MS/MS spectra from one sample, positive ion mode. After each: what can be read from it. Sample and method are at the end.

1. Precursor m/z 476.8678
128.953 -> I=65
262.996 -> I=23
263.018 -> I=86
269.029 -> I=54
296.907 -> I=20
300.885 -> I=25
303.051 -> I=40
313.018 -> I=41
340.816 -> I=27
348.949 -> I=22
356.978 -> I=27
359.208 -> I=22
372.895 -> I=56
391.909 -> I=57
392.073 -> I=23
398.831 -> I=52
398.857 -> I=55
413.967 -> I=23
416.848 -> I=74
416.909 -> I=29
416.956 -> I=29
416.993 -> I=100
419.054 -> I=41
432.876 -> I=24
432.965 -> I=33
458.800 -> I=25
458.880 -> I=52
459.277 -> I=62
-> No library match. Formula: undetermined. Mass differences fit CO2 to 432.876, C2H4O2 to 416.848. Observed at 15.9 min.

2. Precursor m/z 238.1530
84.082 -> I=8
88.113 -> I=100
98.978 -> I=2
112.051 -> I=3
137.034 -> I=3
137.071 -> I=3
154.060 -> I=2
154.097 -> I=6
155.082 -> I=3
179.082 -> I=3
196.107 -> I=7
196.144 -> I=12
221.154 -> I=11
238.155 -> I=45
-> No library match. Formula: undetermined. Low-mass fragments fit 154.097 C7H12N3O+, 88.113 C5H14N+, 84.082 C5H10N+. Observed at 16.5 min.

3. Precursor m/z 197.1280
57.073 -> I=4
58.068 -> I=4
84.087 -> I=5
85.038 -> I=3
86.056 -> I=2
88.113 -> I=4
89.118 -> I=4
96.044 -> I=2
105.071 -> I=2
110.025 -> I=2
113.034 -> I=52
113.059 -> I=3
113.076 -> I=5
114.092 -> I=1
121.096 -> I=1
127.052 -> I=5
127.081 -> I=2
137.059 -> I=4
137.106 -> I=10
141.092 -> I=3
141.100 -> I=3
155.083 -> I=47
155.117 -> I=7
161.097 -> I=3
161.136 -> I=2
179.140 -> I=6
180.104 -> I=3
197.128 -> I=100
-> Likely formula C10H16N2O2 ([M+H]+, ion C10H17N2O2+). A better scan would help confirm this. Observed at 17.8 min.
Peak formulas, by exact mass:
88.113 C5H14N+
96.044 C5H6NO+
105.071 C8H9+
113.034 C4H5N2O2+
113.059 C6H9O2+
137.059 C8H9O2+
141.092 C8H13O2+
155.083 C7H11N2O2+
155.117 C8H15N2O+
197.128 C10H17N2O2+ (precursor)

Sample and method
Organism or sample type: Homo sapiens
Clinical group: scleroderma, high risk, normal pulmonary pressures
Treatment: peak exercise
Material: plasma
Method: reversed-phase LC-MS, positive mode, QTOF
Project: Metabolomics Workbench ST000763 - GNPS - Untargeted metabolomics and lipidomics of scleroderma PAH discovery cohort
